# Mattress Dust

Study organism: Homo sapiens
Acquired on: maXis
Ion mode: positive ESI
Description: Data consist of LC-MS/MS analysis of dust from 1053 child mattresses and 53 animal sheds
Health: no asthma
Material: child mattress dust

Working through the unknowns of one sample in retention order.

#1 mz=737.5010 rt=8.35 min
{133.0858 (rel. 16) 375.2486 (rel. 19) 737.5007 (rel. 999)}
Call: C36H74NaO13+; most likely C36H74O13 as [M+Na]+. No structure assigned. Likely class: Organooxygen compounds. Another ion of the same compound would help confirm this. (p = 0.85).
Assigned peaks: 133.0858 = C6H13O3+; 737.5007 = C36H74NaO13+ precursor

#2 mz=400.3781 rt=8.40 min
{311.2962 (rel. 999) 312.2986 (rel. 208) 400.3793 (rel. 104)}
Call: Tentatively 2-hydroxyethyl-dimethyl-(2-octadecanoyloxyethyl)azanium, CCCCCCCCCCCCCCCCCC(=O)OCC[N+](C)(C)CCO or a related isomer (C24H50NO3, [M]+). (p = 0.59).
Possible structures for C24H50NO3 [M]+ (probability): 0.59 2-hydroxyethyl-dimethyl-(2-octadecanoyloxyethyl)azanium, CCCCCCCCCCCCCCCCCC(=O)OCC[N+](C)(C)CCO; 0.41 none of these
Assigned peaks: 311.2962 = C20H39O2+ loss of C4H11NO; 400.3793 = C24H50NO3+ precursor

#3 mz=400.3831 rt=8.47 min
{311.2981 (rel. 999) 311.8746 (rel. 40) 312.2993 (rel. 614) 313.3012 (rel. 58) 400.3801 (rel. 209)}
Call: Best ion formula, uncertain: C24H50NO3+. A better scan would help confirm this. Some main peaks are unassigned, so the spectrum may be mixed.

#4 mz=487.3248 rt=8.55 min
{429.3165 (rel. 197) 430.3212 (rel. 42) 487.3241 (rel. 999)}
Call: [M+Na]+ of C24H48O8; probably 3,6,9,12,15,18-Hexaoxatriacontanoic acid, CCCCCCCCCCCCOCCOCCOCCOCCOCCOCC(=O)O or a near isomer. (p = 0.75).
Possible structures for C24H48O8 [M+Na]+ (probability): 0.75 3,6,9,12,15,18-Hexaoxatriacontanoic acid, CCCCCCCCCCCCOCCOCCOCCOCCOCCOCC(=O)O; 0.25 none of these

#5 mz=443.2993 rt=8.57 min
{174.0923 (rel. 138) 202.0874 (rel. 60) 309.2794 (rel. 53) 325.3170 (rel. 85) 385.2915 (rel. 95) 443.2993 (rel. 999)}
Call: Best ion formula, uncertain: C22H44NaO7+. A better scan would help confirm this.

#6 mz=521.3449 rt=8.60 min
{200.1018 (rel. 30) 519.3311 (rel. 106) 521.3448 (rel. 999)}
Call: Best ion formula, uncertain: C28H50NaO7+. A better scan would help confirm this.

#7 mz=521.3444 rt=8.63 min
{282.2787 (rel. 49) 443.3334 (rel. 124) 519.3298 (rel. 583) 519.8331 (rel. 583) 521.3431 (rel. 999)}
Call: Best ion formula, uncertain: C28H50NaO7+. A better scan would help confirm this.

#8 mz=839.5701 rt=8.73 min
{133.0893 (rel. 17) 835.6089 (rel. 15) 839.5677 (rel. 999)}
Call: Best ion formula, uncertain: C41H84NaO15+. A better scan would help confirm this.

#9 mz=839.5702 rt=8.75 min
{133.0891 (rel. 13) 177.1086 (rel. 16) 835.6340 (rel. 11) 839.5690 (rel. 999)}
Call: Best ion formula, uncertain: C41H84NaO15+. A better scan would help confirm this.

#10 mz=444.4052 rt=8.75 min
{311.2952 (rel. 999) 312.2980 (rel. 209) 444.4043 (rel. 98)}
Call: Best ion formula, uncertain: C26H54NO4+. (p = 0.68).
Possible structures for C26H54NO4 [M]+ (probability): 0.11 CCCCCCCCCCCCCCCCCC(=O)OCC[N+](C)(C)CCOCCO (in silico); 0.89 none of these
Assigned peaks: 311.2952 = C20H39O2+ loss of C6H15NO2; 444.4043 = C26H54NO4+ precursor

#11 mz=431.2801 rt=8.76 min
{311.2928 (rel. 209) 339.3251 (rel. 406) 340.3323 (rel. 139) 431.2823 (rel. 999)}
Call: Ion formula C26H39O5+; adduct and structure open. A better scan would help confirm this.

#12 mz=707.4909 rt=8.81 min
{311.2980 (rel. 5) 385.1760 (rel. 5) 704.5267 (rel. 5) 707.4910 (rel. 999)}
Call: Ion formula C35H72NaO12+; adduct and structure open. Another ion of the same compound would help confirm this.

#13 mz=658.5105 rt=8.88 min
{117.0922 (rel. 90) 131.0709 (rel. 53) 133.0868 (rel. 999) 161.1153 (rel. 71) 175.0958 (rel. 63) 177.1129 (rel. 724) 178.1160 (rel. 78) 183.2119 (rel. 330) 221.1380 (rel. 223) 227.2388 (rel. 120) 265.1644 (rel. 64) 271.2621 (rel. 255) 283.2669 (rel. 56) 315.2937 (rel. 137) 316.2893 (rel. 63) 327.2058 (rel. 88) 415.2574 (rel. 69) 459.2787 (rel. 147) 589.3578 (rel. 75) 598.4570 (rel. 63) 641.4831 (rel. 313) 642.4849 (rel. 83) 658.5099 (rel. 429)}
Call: Tentatively C13-Alcohol-10-ethoxylate, CCCCCCCCCCCCCOCCOCCOCCOCCOCCOCCOCCOCCOCCOCCO or a related isomer (C33H68O11, [M+NH4]+). Likely class: Organooxygen compounds. (p = 0.52).
Possible structures for C33H68O11 [M+NH4]+ (probability): 0.41 C13-Alcohol-10-ethoxylate, CCCCCCCCCCCCCOCCOCCOCCOCCOCCOCCOCCOCCOCCOCCO; 0.04 CC(C)CCCCCCCCCCOCCOCCOCCOCCOCCOCCOCCOCCOCCOCCO; 0.55 none of these
Assigned peaks: 117.0922 = C6H13O2+; 131.0709 = C6H11O3+; 133.0868 = C6H13O3+; 161.1153 = C8H17O3+; 175.0958 = C8H15O4+; 177.1129 = C8H17O4+; 183.2119 = C13H27+; 221.1380 = C10H21O5+; 227.2388 = C15H31O+; 265.1644 = C12H25O6+; 271.2621 = C17H35O2+; 415.2574 = C18H39O10+; 459.2787 = C20H43O11+ loss of C13H29N; 598.4570 = C30H64NO10+ loss of C3H8O; 641.4831 = C33H69O11+ loss of NH3; 658.5099 = C33H72NO11+ precursor

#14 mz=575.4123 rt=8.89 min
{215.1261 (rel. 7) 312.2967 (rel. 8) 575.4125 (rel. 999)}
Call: Ion formula C29H60NaO9+; adduct and structure open. Another ion of the same compound would help confirm this.

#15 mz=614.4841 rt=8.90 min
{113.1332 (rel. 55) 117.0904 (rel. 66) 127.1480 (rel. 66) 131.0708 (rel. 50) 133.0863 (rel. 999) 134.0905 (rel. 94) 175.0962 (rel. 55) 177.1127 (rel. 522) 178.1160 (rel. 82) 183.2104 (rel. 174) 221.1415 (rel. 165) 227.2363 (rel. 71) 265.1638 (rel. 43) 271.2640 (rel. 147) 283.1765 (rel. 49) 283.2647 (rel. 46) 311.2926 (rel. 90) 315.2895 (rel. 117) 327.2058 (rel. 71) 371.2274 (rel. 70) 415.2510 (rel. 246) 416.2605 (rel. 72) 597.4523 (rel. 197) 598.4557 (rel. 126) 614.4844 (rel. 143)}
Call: Tentatively CCCCCCCCCCCCCOCCOCCOCCOCCOCCOCCOCCOCCOCCO or a related isomer (C31H64O10, [M+NH4]+). Likely class: Organooxygen compounds. (p = 0.51).
Possible structures for C31H64O10 [M+NH4]+ (probability): 0.37 CCCCCCCCCCCCCOCCOCCOCCOCCOCCOCCOCCOCCOCCO; 0.06 CC(C)CCCCCCCCCCOCCOCCOCCOCCOCCOCCOCCOCCOCCO; 0.04 CCCCCCCCCCC(C)COCCOCCOCCOCCOCCOCCOCCOCCOCCO; 0.53 none of these
Assigned peaks: 113.1332 = C8H17+; 117.0904 = C6H13O2+; 127.1480 = C9H19+; 131.0708 = C6H11O3+; 133.0863 = C6H13O3+; 175.0962 = C8H15O4+; 177.1127 = C8H17O4+; 183.2104 = C13H27+; 227.2363 = C15H31O+; 265.1638 = C12H25O6+; 271.2640 = C17H35O2+; 283.1765 = C12H27O7+; 283.2647 = C18H35O2+; 311.2926 = C20H39O2+; 315.2895 = C19H39O3+; 371.2274 = C16H35O9+; 415.2510 = C18H39O10+ loss of C13H29N; 597.4523 = C31H65O10+ loss of NH3; 598.4557 = C30H64NO10+ loss of CH4; 614.4844 = C31H68NO10+ precursor

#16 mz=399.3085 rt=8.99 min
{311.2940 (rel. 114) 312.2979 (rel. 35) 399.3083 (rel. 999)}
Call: Tentatively 2-[2-[2-(2-tridecan-7-yloxyethoxy)ethoxy]ethoxy]ethanol, CCCCCCC(CCCCCC)OCCOCCOCCOCCO or a related isomer (C21H44O5, [M+Na]+). Another ion of the same compound would help confirm this. (p = 0.52).
Assigned peaks: 311.2940 = C20H39O2+ loss of CH5NaO3; 399.3083 = C21H44NaO5+ precursor
